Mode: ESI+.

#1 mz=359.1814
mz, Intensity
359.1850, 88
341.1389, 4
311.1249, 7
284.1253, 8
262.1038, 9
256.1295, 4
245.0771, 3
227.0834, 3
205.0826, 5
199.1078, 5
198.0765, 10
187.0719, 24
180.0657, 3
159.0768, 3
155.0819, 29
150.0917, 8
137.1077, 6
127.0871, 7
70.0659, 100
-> By mass alone: 155.0819 C7H11N2O2+, 150.0917 C9H12NO+, 137.1077 C8H13N2+, 127.0871 C6H11N2O+, 70.0659 C4H8N+. Tentative formulas, best first: C16H27N2O7+ (score 0.33, explains 79%). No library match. Retention 2.4 min.

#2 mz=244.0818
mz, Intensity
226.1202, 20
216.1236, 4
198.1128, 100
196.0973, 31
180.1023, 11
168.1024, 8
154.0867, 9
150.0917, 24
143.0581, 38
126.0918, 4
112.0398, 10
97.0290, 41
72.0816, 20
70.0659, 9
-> Ion formula probably C10H14NO6+. This ion alone may not settle the call. Retention 2.4 min.

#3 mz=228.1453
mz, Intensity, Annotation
228.1462, 42, C9H18N5O2+ precursor
211.1217, 6, 
210.1103, 5, 
210.0757, 15, 
200.0920, 12, 
192.0660, 6, 
187.0188, 4, 
184.0607, 4, 
183.0843, 4, 
182.0804, 100, C7H10N4O2+•
169.0976, 37, C8H13N2O2+ (loss of CH5N3)
168.0656, 4, 
164.0829, 5, C8H10N3O+ (loss of CH8N2O)
164.0706, 4, 
156.0660, 4, 
154.0865, 6, 
136.0762, 4, 
126.0917, 7, C7H12NO+ (loss of C2H6N4O)
126.0555, 4, 
98.0605, 4, C5H8NO+ (loss of C4H10N4O)
97.0483, 3, 
97.0291, 10, C5H5O2+ (loss of C4H13N5)
96.0450, 19, C5H6NO+ (loss of C4H12N4O)
85.0292, 5, C4H5O2+ (loss of C5H13N5)
84.0451, 7, C4H6NO+ (loss of C5H12N4O)
70.0659, 12, C4H8N+ (loss of C5H10N4O2)
69.0342, 5, C4H5O+ (loss of C5H13N5O)
-> Ion formula probably C9H18N5O2+. The call may need more than this one scan. Retention 2.4 min.

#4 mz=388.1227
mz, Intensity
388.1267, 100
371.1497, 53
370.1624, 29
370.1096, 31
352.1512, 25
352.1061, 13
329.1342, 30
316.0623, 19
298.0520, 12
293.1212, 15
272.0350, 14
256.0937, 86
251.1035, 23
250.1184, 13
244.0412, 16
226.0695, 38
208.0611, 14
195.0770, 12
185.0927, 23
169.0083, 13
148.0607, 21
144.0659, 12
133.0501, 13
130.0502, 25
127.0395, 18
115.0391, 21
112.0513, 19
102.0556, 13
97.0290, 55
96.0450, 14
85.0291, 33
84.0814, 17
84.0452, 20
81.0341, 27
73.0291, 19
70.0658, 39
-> Neutral losses: C6H12O6 to 208.0611. By mass alone: 144.0659 C6H10NO3+, 133.0501 C5H9O4+, 130.0502 C5H8NO3+, 127.0395 C6H7O3+, 115.0391 C5H7O3+, 112.0513 C4H6N3O+, 102.0556 C4H8NO2+, 97.0290 C5H5O2+, 96.0450 C5H6NO+, 85.0291 C4H5O2+, 84.0814 C5H10N+, 84.0452 C4H6NO+, 81.0341 C5H5O+, 73.0291 C3H5O2+, 70.0658 C4H8N+. Formula: undetermined. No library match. Retention 2.5 min.

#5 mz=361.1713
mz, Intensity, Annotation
361.1721, 100, C14H25N4O7+ precursor
344.1336, 8, 
343.1612, 50, 
343.1189, 3, 
326.1264, 3, 
325.1487, 3, 
319.1617, 8, C12H23N4O6+ (loss of C2H2O)
316.1517, 4, C13H22N3O6+ (loss of CH3NO)
305.1355, 6, C12H21N2O7+ (loss of C2H4N2)
302.1342, 2, 
301.1516, 2, C12H21N4O5+ (loss of C2H4O2)
298.1421, 2, C13H20N3O5+ (loss of CH5NO2)
271.1659, 21, C13H23N2O4+ (loss of CH2N2O3)
269.1253, 5, C11H17N4O4+ (loss of C3H8O3)
265.0824, 3, C12H13N2O5+ (loss of C2H12N2O2)
256.1296, 11, C11H18N3O4+ (loss of C3H7NO3)
246.1088, 9, C9H16N3O5+ (loss of C5H9NO2)
230.1166, 2, 
228.0986, 7, C9H14N3O4+ (loss of C5H11NO3)
217.1307, 3, C8H17N4O3+ (loss of C6H8O4)
217.0827, 3, C8H13N2O5+ (loss of C6H12N2O2)
204.0985, 13, C7H14N3O4+ (loss of C7H11NO3)
199.1062, 2, 
199.0728, 5, C8H11N2O4+ (loss of C6H14N2O3)
198.0764, 3, C9H12NO4+ (loss of C5H13N3O3)
186.0880, 2, C7H12N3O3+ (loss of C7H13NO4)
168.0794, 2, 
158.0933, 4, C6H12N3O2+
158.0814, 8, C7H12NO3+
144.0661, 4, C6H10NO3+
130.0866, 2, C6H12NO2+
116.0711, 8, C5H10NO2+
97.0291, 7, C5H5O2+
81.0342, 2, C5H5O+
71.0692, 4, 
70.0659, 16, C4H8N+
-> Ion formula probably C14H25N4O7+. Retention 2.4 min.

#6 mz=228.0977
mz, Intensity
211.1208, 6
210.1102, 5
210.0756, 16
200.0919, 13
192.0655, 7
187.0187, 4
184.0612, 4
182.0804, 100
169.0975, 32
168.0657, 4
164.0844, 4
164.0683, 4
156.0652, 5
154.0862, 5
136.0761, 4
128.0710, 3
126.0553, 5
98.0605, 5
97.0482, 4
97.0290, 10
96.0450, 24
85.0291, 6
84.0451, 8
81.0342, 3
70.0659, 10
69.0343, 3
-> Ion formula probably C9H14N3O4+. Retention 2.4 min.

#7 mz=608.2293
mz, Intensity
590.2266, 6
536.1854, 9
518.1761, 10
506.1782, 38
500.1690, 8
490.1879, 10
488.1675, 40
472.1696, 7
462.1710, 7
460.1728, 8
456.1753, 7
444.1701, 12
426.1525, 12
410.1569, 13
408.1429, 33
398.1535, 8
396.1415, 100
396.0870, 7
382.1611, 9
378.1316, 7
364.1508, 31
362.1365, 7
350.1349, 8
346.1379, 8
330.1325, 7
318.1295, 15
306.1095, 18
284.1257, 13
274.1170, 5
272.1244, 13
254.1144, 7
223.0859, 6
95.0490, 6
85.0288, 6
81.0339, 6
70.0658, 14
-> Neutral losses: C12H20O10 to 284.1257. By mass alone: 85.0288 C4H5O2+, 81.0339 C5H5O+, 70.0658 C4H8N+. Formula: undetermined. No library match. Retention 2.4 min.

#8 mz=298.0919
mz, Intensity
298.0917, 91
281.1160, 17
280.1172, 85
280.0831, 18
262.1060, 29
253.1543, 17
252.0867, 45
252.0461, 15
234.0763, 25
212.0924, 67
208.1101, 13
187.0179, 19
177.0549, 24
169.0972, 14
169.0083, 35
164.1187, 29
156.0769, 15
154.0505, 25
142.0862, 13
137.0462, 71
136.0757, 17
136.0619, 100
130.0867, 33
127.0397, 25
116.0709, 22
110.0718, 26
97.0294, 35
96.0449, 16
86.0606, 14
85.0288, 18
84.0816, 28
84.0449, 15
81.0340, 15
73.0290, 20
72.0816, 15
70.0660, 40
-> Neutral losses: H2O to 280.0831, CH2O2 to 252.0867, CH2O2 + H2O to 234.0763, C3H2O3 to 212.0924. By mass alone: 154.0505 C7H8NO3+, 137.0462 C5H5N4O+, 130.0867 C6H12NO2+, 127.0397 C6H7O3+, 116.0709 C5H10NO2+, 110.0718 C5H8N3+, 97.0294 C5H5O2+, 96.0449 C5H6NO+, 86.0606 C4H8NO+, 85.0288 C4H5O2+, 84.0816 C5H10N+, 84.0449 C4H6NO+, 81.0340 C5H5O+, 73.0290 C3H5O2+, 72.0816 C4H10N+, 70.0660 C4H8N+. Formula: undetermined. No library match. Retention 2.4 min.

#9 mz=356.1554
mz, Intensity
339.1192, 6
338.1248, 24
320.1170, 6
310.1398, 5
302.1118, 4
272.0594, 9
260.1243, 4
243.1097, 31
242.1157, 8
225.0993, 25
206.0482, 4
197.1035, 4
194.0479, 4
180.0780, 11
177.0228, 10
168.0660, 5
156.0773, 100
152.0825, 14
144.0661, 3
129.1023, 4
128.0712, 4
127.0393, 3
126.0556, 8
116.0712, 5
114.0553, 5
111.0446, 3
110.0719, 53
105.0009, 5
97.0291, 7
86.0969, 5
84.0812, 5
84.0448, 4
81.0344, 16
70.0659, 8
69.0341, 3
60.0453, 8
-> By mass alone: 156.0773 C6H10N3O2+, 152.0825 C7H10N3O+, 126.0556 C6H8NO2+, 110.0719 C5H8N3+, 97.0291 C5H5O2+, 84.0812 C5H10N+, 81.0344 C5H5O+, 70.0659 C4H8N+. Formula: undetermined. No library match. Retention 2.4 min.

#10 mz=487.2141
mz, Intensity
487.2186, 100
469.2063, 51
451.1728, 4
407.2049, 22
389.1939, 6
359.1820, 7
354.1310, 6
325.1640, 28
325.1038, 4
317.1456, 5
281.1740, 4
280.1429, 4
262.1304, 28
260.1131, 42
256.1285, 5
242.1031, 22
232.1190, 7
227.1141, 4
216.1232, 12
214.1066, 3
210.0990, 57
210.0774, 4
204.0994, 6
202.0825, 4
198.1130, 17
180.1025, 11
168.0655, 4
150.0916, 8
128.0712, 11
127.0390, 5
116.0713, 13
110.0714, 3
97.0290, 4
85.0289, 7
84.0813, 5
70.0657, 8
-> Neutral losses: H2O to 469.2063, C6H10O5 to 325.1640. By mass alone: 150.0916 C9H12NO+, 128.0712 C6H10NO2+, 116.0713 C5H10NO2+, 110.0714 C5H8N3+, 97.0290 C5H5O2+, 85.0289 C4H5O2+, 84.0813 C5H10N+, 70.0657 C4H8N+. Tentative formulas, best first: C19H31N6O9+ (score 0.40, explains 100%). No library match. Retention 2.4 min.

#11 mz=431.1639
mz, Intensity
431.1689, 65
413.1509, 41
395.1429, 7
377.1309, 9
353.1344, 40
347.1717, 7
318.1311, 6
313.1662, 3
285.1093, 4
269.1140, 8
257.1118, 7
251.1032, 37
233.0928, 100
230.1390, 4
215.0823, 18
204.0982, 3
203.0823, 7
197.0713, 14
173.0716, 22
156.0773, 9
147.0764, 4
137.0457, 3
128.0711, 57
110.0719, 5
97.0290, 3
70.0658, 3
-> By mass alone: 156.0773 C6H10N3O2+, 128.0711 C6H10NO2+, 110.0719 C5H8N3+. Formula: undetermined. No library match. Retention 2.5 min.

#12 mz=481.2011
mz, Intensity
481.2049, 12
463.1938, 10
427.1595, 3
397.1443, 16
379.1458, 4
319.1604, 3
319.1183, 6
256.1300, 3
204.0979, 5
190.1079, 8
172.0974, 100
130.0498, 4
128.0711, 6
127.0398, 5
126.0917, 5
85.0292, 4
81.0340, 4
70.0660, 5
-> By mass alone: 172.0974 C8H14NO3+, 128.0711 C6H10NO2+, 127.0398 C6H7O3+, 126.0917 C7H12NO+. Formula: undetermined. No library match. Retention 2.4 min.

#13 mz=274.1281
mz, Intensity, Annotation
257.1123, 4, 
256.1292, 9, 
256.0821, 13, 
239.0748, 3, 
238.0716, 59, 
226.0716, 16, C10H12NO5+ (loss of C2H8O)
210.0766, 4, C10H12NO4+ (loss of C2H8O2)
197.0923, 5, 
192.0659, 20, C10H10NO3+ (loss of C2H10O3)
164.0709, 6, C9H10NO2+ (loss of C3H10O4)
154.0502, 5, C7H8NO3+ (loss of C5H12O3)
142.0503, 18, C6H8NO3+ (loss of C6H12O3)
130.0502, 100, C5H8NO3+ (loss of C7H12O3)
127.0395, 5, C6H7O3+ (loss of C6H13NO3)
114.0556, 5, C5H8NO2+ (loss of C7H12O4)
109.0289, 8, C6H5O2+ (loss of C6H15NO4)
97.0290, 52, C5H5O2+ (loss of C7H15NO4)
84.0451, 7, C4H6NO+ (loss of C8H14O5)
-> Ion formula probably C12H20NO6+. Retention 2.4 min.

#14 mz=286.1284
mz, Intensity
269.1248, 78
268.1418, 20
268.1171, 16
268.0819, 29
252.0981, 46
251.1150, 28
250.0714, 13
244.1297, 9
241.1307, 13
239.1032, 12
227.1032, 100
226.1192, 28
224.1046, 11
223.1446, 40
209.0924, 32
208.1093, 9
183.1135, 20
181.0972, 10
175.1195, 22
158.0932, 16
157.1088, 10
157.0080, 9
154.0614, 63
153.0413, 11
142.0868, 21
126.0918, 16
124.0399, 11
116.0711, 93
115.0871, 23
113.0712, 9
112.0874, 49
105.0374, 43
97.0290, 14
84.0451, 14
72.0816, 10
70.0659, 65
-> By mass alone: 158.0932 C6H12N3O2+, 157.1088 C6H13N4O+, 154.0614 C6H8N3O2+, 142.0868 C7H12NO2+, 126.0918 C7H12NO+, 124.0399 C6H6NO2+, 116.0711 C5H10NO2+, 115.0871 C5H11N2O+, 113.0712 C5H9N2O+, 112.0874 C5H10N3+, 97.0290 C5H5O2+, 84.0451 C4H6NO+, 72.0816 C4H10N+, 70.0659 C4H8N+. Formula: undetermined. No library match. Retention 2.4 min.

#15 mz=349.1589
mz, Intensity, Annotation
349.1616, 30, C14H25N2O8+ precursor
332.1339, 62, 
331.1571, 54, 
331.1169, 21, 
314.1239, 33, C14H20NO7+ (loss of H2O + NH3)
313.1426, 42, 
302.1249, 19, C13H20NO7+ (loss of CH5NO)
295.1306, 18, C14H19N2O5+ (loss of 3 H2O)
284.1124, 76, 
283.1295, 100, C13H19N2O5+ (loss of CH6O3)
272.1141, 30, C12H18NO6+ (loss of C2H7NO2)
254.1021, 29, 
234.0977, 18, C9H16NO6+ (loss of C5H9NO2)
224.0925, 21, C11H14NO4+ (loss of C3H11NO4)
216.1233, 43, C10H18NO4+ (loss of C4H7NO4)
216.0871, 34, C9H14NO5+ (loss of C5H11NO3)
211.0716, 18, 
198.1133, 15, C10H16NO3+ (loss of C4H9NO5)
195.1132, 20, C10H15N2O2+ (loss of C4H10O6)
187.0721, 70, C7H11N2O4+ (loss of C7H14O4)
184.0611, 19, C8H10NO4+ (loss of C6H15NO4)
174.0767, 48, C7H12NO4+ (loss of C7H13NO4)
150.0916, 30, C9H12NO+ (loss of C5H13NO7)
140.0709, 18, C7H10NO2+
130.0867, 16, C6H12NO2+
127.0397, 31, C6H7O3+
126.0553, 15, C6H8NO2+
109.0289, 17, C6H5O2+
102.0557, 19, C4H8NO2+
99.0447, 17, C5H7O2+
97.0290, 32, C5H5O2+
85.0290, 19, C4H5O2+
84.0450, 31, C4H6NO+
81.0342, 88, C5H5O+
72.0816, 58, C4H10N+
69.0343, 18, C4H5O+
-> Ion formula probably C14H25N2O8+. This ion alone may not settle the call. Retention 2.4 min.

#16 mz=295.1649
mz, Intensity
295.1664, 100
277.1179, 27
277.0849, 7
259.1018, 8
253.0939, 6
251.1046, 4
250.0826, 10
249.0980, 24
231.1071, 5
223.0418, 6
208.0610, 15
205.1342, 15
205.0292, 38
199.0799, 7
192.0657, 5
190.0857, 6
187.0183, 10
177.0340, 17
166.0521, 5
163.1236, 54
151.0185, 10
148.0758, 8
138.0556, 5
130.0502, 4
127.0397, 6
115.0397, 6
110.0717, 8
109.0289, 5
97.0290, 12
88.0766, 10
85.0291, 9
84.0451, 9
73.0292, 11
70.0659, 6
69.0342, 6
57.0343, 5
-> Neutral losses: C5H8O4 to 163.1236. By mass alone: 163.1236 C10H15N2+, 138.0556 C7H8NO2+, 130.0502 C5H8NO3+, 127.0397 C6H7O3+, 115.0397 C5H7O3+, 110.0717 C5H8N3+, 109.0289 C6H5O2+, 97.0290 C5H5O2+, 88.0766 C4H10NO+, 85.0291 C4H5O2+, 84.0451 C4H6NO+, 73.0292 C3H5O2+, 70.0659 C4H8N+, 69.0342 C4H5O+, 57.0343 C3H5O+. Formula: undetermined. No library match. Retention 2.4 min.

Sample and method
Source given for the study: cereal vinegar sediment (food)
MS platform: Q Exactive HF-X
Preparation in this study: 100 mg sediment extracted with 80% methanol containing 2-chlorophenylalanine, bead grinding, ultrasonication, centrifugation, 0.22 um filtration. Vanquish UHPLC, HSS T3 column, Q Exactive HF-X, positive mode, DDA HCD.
Method: positive mode, HSS T3, Q Exactive HF-X
Material: cereal vinegar sediment
Extract: 80% methanol
Title: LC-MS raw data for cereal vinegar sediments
Tags: cereal vinegar sediment, LC-MS
